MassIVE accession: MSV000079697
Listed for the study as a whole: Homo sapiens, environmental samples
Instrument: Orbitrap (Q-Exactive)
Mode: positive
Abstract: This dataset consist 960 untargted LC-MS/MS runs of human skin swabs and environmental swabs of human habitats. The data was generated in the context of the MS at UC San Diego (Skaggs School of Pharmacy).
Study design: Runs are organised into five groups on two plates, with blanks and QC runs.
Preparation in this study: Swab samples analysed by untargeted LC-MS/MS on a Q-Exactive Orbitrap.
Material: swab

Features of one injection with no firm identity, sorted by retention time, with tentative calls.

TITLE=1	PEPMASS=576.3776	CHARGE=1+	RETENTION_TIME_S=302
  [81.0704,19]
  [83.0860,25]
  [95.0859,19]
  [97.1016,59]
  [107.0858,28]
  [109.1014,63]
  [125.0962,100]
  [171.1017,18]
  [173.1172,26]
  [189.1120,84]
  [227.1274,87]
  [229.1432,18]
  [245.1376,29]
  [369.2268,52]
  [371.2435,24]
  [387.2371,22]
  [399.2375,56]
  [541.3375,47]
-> Tentative composition C29H54NO10+.
Fragment ions: 81.0704 C6H9+; 83.0860 C6H11+; 95.0859 C7H11+; 97.1016 C7H13+; 107.0858 C8H11+; 109.1014 C8H13+; 171.1017 C9H15O3+; 173.1172 C9H17O3+; 189.1120 C9H17O4+; 227.1274 C12H19O4+; 229.1432 C12H21O4+; 245.1376 C12H21O5+; 369.2268 C20H33O6+; 371.2435 C20H35O6+; 387.2371 C20H35O7+ (C9H19NO3 lost); 399.2375 C21H35O7+ (C8H19NO3 lost); 541.3375 C29H49O9+ (H2O + NH3 lost)

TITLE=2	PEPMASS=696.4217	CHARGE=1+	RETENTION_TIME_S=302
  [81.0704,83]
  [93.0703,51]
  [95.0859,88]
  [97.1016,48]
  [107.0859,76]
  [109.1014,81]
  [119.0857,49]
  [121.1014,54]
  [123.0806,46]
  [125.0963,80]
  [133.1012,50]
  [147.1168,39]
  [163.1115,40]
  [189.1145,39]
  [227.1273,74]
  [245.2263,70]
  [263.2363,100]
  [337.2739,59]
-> Small ions: 147.1168 C11H15+, 133.1012 C10H13+, 119.0857 C9H11+, 109.1014 C8H13+, 107.0859 C8H11+, 97.1016 C7H13+, 95.0859 C7H11+, 93.0703 C7H9+, 81.0704 C6H9+. Tentative formulas, best first: C37H63NO9P+ 0.48; C39H58N3O8+ 0.08.

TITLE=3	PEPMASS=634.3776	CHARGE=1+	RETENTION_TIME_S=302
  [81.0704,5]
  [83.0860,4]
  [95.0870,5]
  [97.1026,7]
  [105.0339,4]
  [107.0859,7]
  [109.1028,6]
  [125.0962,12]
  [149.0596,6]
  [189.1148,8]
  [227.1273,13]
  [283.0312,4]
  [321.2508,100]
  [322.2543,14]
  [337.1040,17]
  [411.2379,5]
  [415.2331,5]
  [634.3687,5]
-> Tentative composition C31H56NO12+. This scan alone may not settle the call.
Fragment ions: 81.0704 C6H9+; 83.0860 C6H11+; 105.0339 C7H5O+; 107.0859 C8H11+; 149.0596 C9H9O2+; 227.1273 C12H19O4+; 283.0312 C8H11O11+; 411.2379 C22H35O7+; 415.2331 C21H35O8+
